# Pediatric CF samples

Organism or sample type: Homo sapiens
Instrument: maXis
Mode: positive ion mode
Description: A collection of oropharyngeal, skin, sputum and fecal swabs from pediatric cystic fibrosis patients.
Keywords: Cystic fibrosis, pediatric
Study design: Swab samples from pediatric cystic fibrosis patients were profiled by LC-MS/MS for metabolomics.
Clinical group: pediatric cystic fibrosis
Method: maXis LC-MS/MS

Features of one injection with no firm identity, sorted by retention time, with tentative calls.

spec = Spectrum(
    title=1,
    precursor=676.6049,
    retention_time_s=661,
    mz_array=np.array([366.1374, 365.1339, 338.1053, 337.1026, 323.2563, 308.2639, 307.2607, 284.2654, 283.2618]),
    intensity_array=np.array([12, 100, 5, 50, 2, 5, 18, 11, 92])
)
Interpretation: Ion formula probably C39H82NO7+.

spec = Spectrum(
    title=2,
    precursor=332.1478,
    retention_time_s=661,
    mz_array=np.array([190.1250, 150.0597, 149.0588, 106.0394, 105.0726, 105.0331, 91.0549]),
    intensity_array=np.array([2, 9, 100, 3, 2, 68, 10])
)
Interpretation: [M+NH4]+ of C18H18O5; probably Diethylene glycol dibenzoate, O=C(OCCOCCOC(=O)c1ccccc1)c1ccccc1 or a near isomer. Class: Benzene and substituted derivatives.
Structure candidates for C18H18O5 [M+NH4]+, most likely first: 0.48 Diethylene glycol dibenzoate, O=C(OCCOCCOC(=O)c1ccccc1)c1ccccc1; 0.52 other
Peak formulas, by exact mass: 91.0549: C7H7+; 105.0331: C7H5O+; 149.0588: C9H9O2+

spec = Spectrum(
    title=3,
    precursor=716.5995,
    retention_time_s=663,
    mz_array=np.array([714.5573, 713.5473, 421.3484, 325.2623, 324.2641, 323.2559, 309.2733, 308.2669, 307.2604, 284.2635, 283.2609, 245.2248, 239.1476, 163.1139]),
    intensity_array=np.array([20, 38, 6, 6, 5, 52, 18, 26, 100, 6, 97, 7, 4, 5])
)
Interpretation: Ion formula probably C41H82NO8+.

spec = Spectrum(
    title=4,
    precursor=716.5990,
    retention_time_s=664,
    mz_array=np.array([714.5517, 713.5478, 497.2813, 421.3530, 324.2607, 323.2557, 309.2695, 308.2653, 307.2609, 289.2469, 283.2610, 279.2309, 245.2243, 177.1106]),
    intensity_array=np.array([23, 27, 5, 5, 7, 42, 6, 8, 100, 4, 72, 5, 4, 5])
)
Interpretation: Ion formula probably C41H82NO8+.
Peak formulas, by exact mass: 279.2309: C18H31O2+; 283.2610: C18H35O2+; 307.2609: C20H35O2+; 323.2557: C20H35O3+; 421.3530: C23H49O6+

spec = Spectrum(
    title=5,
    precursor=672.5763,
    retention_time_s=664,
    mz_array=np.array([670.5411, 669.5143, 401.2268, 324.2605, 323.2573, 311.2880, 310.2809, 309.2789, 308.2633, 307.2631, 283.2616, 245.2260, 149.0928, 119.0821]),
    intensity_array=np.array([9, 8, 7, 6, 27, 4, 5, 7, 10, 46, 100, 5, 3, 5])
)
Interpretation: Ion formula probably C39H78NO7+.
Peak formulas, by exact mass: 245.2260: C18H29+; 283.2616: C18H35O2+; 307.2631: C20H35O2+; 309.2789: C20H37O2+; 323.2573: C20H35O3+

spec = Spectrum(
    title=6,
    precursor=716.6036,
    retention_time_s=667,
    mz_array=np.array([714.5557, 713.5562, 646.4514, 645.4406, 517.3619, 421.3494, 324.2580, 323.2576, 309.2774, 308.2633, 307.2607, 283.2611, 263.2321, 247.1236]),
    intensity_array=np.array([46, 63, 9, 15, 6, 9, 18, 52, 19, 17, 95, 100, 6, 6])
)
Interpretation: Ion formula probably C41H82NO8+.
Peak formulas, by exact mass: 283.2611: C18H35O2+; 307.2607: C20H35O2+; 309.2774: C20H37O2+; 323.2576: C20H35O3+; 421.3494: C23H49O6+

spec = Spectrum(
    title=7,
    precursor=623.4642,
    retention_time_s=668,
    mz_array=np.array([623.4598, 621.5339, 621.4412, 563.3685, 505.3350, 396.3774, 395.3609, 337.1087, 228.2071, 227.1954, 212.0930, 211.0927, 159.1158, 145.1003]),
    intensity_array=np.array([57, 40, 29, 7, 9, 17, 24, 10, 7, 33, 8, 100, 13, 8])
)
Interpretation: Ion formula probably C38H64NaO5+. This ion alone may not settle the call.

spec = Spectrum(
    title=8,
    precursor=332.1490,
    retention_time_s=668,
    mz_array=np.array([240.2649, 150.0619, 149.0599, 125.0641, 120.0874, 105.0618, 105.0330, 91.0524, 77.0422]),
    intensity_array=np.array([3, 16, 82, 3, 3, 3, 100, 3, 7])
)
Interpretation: [M+NH4]+ of C18H18O5; probably Diethylene glycol dibenzoate, O=C(OCCOCCOC(=O)c1ccccc1)c1ccccc1 or a near isomer. Class: Benzene and substituted derivatives.
Structure candidates for C18H18O5 [M+NH4]+, most likely first: 0.47 Diethylene glycol dibenzoate, O=C(OCCOCCOC(=O)c1ccccc1)c1ccccc1; 0.53 other
Peak formulas, by exact mass: 105.0330: C7H5O+; 149.0599: C9H9O2+

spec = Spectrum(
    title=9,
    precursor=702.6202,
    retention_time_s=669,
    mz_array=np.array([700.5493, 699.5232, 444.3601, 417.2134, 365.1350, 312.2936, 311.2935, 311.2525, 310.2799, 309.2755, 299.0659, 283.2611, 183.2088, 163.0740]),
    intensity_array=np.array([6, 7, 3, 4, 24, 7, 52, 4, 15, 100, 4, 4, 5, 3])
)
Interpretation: Ion formula probably C41H84NO7+. Some main peaks are unassigned, so the spectrum may be mixed.

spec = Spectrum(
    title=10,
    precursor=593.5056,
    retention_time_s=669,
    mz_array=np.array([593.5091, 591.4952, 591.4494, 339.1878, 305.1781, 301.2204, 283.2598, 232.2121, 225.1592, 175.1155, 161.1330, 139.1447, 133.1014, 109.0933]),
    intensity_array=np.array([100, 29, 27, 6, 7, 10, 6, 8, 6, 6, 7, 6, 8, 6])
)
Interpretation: Small ions: 133.1014 C10H13+.

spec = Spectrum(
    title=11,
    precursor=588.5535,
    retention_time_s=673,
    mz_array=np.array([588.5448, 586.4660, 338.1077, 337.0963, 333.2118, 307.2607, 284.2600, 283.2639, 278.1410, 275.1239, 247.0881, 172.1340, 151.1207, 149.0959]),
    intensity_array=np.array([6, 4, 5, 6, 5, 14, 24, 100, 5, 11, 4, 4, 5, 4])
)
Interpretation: Ion formula probably C35H74NO5+. This scan alone may not settle the call.

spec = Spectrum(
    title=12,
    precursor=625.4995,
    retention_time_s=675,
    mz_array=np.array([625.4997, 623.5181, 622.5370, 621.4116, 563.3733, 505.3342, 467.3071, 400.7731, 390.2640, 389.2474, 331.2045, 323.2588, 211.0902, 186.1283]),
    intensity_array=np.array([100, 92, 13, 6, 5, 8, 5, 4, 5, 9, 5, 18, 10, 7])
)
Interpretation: Ion formula probably C35H70NaO7+. This ion alone may not settle the call.

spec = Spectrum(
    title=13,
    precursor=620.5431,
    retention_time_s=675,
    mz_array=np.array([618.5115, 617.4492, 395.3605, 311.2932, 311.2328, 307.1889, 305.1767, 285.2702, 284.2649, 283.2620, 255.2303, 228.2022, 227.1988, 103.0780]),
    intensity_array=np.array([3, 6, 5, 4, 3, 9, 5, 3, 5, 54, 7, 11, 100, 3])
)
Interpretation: [M+NH4]+ of C35H70O7; a weak lead is CCCCCCCCCCCCCOCCOCCOCCOCCOCCOC(=O)CCCCCCCCCCC or something close to it. This scan alone may not settle the call.
Structure candidates for C35H70O7 [M+NH4]+, most likely first: 0.54 CCCCCCCCCCCCCOCCOCCOCCOCCOCCOC(=O)CCCCCCCCCCC; 0.46 other
Peak formulas, by exact mass: 227.1988: C14H27O2+; 255.2303: C16H31O2+; 283.2620: C18H35O2+

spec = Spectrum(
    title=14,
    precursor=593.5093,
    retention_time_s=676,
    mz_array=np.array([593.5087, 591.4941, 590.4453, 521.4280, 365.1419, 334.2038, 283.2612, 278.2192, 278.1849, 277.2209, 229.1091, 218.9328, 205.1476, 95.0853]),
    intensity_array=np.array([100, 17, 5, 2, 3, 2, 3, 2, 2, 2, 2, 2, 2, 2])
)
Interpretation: Small ions: 95.0853 C7H11+.

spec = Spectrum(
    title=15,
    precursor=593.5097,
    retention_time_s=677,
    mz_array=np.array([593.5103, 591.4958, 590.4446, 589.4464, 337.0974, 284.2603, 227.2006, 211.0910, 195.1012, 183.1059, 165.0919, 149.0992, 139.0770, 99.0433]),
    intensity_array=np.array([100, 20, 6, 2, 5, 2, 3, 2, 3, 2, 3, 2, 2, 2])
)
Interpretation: Ion formula probably C35H70NaO5+. This ion alone may not settle the call.

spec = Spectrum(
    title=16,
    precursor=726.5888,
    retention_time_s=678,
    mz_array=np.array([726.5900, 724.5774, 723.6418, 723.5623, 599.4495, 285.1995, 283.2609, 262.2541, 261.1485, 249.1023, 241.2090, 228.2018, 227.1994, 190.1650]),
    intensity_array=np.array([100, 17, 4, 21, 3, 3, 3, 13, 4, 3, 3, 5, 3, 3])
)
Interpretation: The ion is C42H80NO8+. This scan alone may not settle the call.

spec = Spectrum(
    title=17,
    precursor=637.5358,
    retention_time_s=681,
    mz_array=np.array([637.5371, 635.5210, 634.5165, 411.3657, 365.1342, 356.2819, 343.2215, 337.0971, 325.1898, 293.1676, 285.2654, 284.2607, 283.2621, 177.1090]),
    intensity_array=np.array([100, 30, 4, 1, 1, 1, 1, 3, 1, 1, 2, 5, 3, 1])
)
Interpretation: Ion formula probably C39H73O6+. This scan alone may not settle the call.

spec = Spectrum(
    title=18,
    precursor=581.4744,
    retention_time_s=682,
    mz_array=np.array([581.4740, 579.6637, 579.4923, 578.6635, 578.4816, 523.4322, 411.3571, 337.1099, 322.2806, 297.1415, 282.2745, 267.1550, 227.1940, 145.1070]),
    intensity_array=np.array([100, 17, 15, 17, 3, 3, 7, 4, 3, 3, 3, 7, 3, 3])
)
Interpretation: Ion formula probably C33H66NaO6+. This ion alone may not settle the call.

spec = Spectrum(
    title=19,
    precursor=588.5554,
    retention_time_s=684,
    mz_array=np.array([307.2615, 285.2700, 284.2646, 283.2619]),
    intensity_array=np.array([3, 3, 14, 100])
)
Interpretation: [M+NH4]+ of C35H70O5; a weak lead is 2-[2-(2-tridecoxyethoxy)ethoxy]ethyl hexadecanoate, CCCCCCCCCCCCCCCC(=O)OCCOCCOCCOCCCCCCCCCCCCC or something close to it.
Structure candidates for C35H70O5 [M+NH4]+, most likely first: 0.51 2-[2-(2-tridecoxyethoxy)ethoxy]ethyl hexadecanoate, CCCCCCCCCCCCCCCC(=O)OCCOCCOCCOCCCCCCCCCCCCC; 0.49 other
Peak formulas, by exact mass: 283.2619: C18H35O2+

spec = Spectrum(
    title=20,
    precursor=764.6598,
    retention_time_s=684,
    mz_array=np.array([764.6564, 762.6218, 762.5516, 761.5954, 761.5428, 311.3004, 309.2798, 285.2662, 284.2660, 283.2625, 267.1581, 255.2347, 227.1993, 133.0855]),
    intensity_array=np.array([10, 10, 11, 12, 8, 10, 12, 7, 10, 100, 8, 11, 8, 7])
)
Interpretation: Small ions: 133.0855 C6H13O3+.

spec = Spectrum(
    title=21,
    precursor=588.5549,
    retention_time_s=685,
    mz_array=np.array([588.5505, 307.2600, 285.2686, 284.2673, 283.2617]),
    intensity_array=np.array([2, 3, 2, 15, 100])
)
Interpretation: [M+NH4]+ of C35H70O5; a weak lead is 2-[2-(2-tridecoxyethoxy)ethoxy]ethyl hexadecanoate, CCCCCCCCCCCCCCCC(=O)OCCOCCOCCOCCCCCCCCCCCCC or something close to it.
Structure candidates for C35H70O5 [M+NH4]+, most likely first: 0.51 2-[2-(2-tridecoxyethoxy)ethoxy]ethyl hexadecanoate, CCCCCCCCCCCCCCCC(=O)OCCOCCOCCOCCCCCCCCCCCCC; 0.49 other
Peak formulas, by exact mass: 283.2617: C18H35O2+; 588.5505: C35H74NO5+ (precursor)

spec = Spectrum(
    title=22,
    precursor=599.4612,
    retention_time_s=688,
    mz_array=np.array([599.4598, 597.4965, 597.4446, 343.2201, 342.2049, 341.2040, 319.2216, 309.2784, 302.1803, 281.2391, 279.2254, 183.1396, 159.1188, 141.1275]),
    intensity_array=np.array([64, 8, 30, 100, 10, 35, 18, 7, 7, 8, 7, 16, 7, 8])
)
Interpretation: Small ions: 141.1275 C9H17O+.

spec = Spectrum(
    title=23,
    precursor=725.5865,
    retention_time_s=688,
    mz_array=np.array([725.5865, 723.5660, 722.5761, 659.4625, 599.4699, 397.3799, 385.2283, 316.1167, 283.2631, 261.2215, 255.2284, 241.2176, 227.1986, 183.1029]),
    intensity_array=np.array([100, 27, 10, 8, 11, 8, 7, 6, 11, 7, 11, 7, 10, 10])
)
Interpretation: Ion formula probably C41H82NaO8+. This ion alone may not settle the call.

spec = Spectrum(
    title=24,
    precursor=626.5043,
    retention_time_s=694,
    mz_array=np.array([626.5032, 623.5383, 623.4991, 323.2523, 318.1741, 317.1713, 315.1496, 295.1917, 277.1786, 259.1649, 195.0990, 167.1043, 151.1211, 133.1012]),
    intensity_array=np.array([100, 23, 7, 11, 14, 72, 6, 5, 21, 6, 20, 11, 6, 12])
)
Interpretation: Small ions: 133.1012 C10H13+.

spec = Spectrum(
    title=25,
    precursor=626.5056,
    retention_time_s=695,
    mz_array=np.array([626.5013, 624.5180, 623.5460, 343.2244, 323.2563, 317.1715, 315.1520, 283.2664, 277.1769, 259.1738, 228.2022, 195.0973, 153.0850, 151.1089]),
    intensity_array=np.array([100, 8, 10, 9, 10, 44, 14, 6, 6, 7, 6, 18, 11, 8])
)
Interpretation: Unknown.

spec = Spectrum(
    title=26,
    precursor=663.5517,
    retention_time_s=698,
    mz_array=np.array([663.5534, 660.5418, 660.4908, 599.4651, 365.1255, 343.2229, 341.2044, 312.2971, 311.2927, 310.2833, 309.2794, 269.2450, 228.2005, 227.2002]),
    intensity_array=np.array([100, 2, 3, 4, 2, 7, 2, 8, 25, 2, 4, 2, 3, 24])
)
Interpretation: Ion formula probably C41H75O6+.
Peak formulas, by exact mass: 227.2002: C14H27O2+; 309.2794: C20H37O2+; 311.2927: C20H39O2+; 663.5534: C41H75O6+ (precursor)

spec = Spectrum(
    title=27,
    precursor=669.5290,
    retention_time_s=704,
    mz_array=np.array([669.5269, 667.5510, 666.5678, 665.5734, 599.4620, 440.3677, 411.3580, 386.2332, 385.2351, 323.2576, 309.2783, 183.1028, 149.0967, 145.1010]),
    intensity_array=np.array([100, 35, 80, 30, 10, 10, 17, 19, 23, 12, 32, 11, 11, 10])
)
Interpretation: Small ions: 145.1010 C11H13+.

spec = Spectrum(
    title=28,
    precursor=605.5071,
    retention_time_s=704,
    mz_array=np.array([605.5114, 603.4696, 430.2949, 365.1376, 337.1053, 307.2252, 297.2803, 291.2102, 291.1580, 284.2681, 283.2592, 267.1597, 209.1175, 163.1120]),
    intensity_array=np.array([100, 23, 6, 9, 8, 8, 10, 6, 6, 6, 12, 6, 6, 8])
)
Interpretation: Small ions: 163.1120 C11H15O+.

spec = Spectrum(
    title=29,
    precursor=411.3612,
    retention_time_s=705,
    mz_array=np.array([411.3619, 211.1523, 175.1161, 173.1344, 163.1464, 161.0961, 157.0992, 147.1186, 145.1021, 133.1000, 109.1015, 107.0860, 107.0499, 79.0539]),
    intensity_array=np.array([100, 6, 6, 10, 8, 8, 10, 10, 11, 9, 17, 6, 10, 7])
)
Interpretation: Ion formula probably C29H47O+.
